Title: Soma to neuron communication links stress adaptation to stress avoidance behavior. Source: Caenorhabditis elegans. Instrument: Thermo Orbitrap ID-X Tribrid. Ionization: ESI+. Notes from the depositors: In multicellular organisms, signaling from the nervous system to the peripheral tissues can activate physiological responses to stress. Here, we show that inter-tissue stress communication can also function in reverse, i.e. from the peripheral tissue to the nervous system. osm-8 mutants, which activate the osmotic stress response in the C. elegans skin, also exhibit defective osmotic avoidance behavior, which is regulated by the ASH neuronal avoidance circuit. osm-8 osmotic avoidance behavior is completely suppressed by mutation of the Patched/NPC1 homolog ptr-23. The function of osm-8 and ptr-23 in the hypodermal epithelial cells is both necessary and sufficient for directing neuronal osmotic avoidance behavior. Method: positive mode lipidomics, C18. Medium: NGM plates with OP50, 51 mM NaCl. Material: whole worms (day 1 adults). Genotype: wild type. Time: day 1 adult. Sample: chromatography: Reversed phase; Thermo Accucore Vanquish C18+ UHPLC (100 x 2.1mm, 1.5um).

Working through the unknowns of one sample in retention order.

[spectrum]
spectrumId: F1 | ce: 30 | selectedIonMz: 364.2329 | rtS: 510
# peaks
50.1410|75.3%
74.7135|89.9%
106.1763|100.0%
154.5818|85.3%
Best ion formula, uncertain: C17H34NO7+. This ion alone may not settle the call. Much of the strong signal is not assigned to this ion.

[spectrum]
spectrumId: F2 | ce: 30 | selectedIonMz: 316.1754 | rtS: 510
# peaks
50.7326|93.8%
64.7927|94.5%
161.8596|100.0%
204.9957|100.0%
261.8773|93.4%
Best ion formula, uncertain: C15H26NO6+. A better scan would help confirm this. Much of the strong signal is not assigned to this ion. The spectrum may be mixed.

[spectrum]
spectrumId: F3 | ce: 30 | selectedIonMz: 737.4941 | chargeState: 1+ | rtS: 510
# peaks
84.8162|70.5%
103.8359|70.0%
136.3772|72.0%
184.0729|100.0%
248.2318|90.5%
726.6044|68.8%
Best ion formula, uncertain: C41H71NO8P+. What was isolated is the M+1 isotope of that ion.

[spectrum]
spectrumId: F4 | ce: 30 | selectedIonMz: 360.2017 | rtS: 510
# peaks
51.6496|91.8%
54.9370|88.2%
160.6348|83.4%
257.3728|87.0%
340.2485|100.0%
Best ion formula, uncertain: C17H30NO7+. A better scan would help confirm this. Much of the strong signal is not assigned to this ion. The spectrum may be mixed.

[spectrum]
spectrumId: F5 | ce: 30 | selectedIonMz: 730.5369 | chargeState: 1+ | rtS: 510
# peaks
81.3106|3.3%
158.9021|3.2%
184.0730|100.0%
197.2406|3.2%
Likely formula C40H76NO8P ([M+H]+, ion C40H77NO8P+).
Peak formulas, by exact mass: 184.0730: C5H15NO4P+

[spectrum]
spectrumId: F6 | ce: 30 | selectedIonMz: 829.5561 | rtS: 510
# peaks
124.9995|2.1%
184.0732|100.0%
Best ion formula, uncertain: C48H79NO8P+. What was isolated is the M+1 isotope of that ion. The spectrum may be mixed.

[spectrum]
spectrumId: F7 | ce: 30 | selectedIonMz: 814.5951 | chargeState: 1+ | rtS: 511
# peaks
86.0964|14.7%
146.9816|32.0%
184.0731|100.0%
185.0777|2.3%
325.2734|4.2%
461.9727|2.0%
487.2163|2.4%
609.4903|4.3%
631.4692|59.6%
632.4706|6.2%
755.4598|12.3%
Best ion formula, uncertain: C45H85NO9P+. The spectrum may be mixed.
Peak formulas, by exact mass: 631.4692: C35H68O7P+ loss of C10H17NO2; 325.2734: C20H37O3+; 184.0731: C5H15NO4P+; 86.0964: C5H12N+

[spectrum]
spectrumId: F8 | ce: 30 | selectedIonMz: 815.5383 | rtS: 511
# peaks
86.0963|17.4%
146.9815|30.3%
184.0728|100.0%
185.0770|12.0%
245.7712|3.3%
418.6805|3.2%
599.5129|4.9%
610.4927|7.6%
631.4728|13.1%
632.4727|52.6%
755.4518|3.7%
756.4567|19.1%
Ion formula C45H78NNaO8P+; adduct and structure open. Class: Glycerophospholipids. What was isolated is the M+1 isotope of that ion.

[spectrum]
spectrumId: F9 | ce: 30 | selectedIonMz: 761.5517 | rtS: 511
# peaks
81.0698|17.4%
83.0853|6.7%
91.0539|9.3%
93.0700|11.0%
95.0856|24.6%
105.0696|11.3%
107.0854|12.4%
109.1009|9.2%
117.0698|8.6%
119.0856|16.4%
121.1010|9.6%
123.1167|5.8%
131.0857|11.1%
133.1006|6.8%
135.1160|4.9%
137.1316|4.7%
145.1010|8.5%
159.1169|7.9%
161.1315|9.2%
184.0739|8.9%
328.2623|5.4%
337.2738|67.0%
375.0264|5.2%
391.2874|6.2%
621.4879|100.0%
A weak lead: PE 36:2;O, C41H78NO9P, [M+H]+. What was isolated is the M+1 isotope of that ion.

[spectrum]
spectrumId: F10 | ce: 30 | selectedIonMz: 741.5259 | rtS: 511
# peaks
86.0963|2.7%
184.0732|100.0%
Ion formula C41H75NO8P+; adduct and structure open. Class: Glycerophospholipids. What was isolated is the M+1 isotope of that ion.

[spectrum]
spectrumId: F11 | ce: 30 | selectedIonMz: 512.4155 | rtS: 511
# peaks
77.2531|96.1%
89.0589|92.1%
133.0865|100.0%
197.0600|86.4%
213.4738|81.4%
[M+NH4]+ of C26H54O8; a weak lead is Dodecylheptaglycol, CCCCCCCCCCCCOCCOCCOCCOCCOCCOCCOCCO or something close to it.

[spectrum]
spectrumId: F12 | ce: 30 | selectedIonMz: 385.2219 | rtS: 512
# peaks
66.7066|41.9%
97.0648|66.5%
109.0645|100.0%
Best ion formula, uncertain: C20H33O7+.
Peak formulas, by exact mass: 109.0645: C7H9O+; 97.0648: C6H9O+

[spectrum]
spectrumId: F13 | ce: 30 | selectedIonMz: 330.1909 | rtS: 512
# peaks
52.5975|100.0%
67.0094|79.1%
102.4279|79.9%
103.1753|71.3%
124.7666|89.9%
Best ion formula, uncertain: C16H28NO6+. A better scan would help confirm this. Much of the strong signal is not assigned to this ion. The spectrum may be mixed.

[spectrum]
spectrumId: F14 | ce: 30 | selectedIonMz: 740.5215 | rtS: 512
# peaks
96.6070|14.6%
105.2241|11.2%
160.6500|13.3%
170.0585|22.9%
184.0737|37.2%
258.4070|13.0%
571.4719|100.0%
Likely formula C41H74NO8P ([M+H]+, ion C41H75NO8P+). Class: Glycerophospholipids.
Peak formulas, by exact mass: 571.4719: C37H63O4+ loss of C4H12NO4P; 184.0737: C5H15NO4P+
Chance of each structure for C41H74NO8P [M+H]+: CCC=CCC=CCC=CCCCCCCCC(=O)OC(COC(=O)CCCCCCCC=CCCCCCC)COP(=O)(O)OCCN(C)C, p=5%; CCC=CCC=CCC=CCCCCCCCC(=O)OCC(COP(=O)(O)OCCN(C)C)OC(=O)CCCCCCCC=CCCCCCC, p=5%; something else, p=90%

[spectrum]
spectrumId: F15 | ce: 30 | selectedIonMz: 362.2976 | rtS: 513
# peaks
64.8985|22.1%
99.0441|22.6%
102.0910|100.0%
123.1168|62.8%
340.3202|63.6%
Low-mass fragments fit 123.1168 C9H15+, 102.0910 C5H12NO+, 99.0441 C5H7O2+. No confident formula. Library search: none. The spectrum may be mixed.

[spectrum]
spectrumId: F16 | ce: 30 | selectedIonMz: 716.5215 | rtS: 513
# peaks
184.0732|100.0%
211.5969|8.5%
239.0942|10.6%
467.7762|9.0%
Likely formula C39H74NO8P ([M+H]+, ion C39H75NO8P+). Class: Glycerophospholipids.
Peak formulas, by exact mass: 239.0942: C15H13NO2+•; 184.0732: C5H15NO4P+

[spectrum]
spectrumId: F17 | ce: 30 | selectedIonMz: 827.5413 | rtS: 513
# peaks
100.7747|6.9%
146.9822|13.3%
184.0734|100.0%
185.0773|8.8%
[M+H]+ of PC 40:10, C48H76NO8P. What was isolated is the M+1 isotope of that ion.

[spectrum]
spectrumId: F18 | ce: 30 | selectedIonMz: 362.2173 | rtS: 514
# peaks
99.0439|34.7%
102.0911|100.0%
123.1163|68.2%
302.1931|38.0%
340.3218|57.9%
Best ion formula, uncertain: C17H32NO7+. The spectrum may be mixed.
Peak formulas, by exact mass: 123.1163: C9H15+; 102.0911: C5H12NO+; 99.0439: C5H7O2+

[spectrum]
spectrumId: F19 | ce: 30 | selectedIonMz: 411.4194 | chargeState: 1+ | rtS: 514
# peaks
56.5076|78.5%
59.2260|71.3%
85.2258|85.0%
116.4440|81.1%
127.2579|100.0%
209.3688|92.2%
Best ion formula, uncertain: C27H55O2+. A better scan would help confirm this. Much of the strong signal is not assigned to this ion.
